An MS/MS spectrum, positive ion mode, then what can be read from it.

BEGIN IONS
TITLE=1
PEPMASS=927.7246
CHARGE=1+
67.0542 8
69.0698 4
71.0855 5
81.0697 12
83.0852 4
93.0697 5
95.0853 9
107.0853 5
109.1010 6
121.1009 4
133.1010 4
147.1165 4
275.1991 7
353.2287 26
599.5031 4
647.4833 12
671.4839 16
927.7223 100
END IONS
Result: Tentative composition C55H100NaO9+. tR 10.8 min.
Peak formulas, by exact mass: 67.0542 = C5H7+; 69.0698 = C5H9+; 71.0855 = C5H11+; 81.0697 = C6H9+; 83.0852 = C6H11+; 93.0697 = C7H9+; 95.0853 = C7H11+; 107.0853 = C8H11+; 109.1010 = C8H13+; 121.1009 = C9H13+; 133.1010 = C10H13+; 147.1165 = C11H15+; 275.1991 = C18H27O2+; 353.2287 = C18H34NaO5+; 599.5031 = C39H67O4+; 647.4833 = C37H68NaO7+; 671.4839 = C39H68NaO7+; 927.7223 = C55H100NaO9+ (precursor)

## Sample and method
Source given for the study: Alternaria
Instrument: Q Exactive
Extract: ethyl acetate
Method: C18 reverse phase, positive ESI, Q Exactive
Project: Chemical and Genetic Fungal Diversity
MassIVE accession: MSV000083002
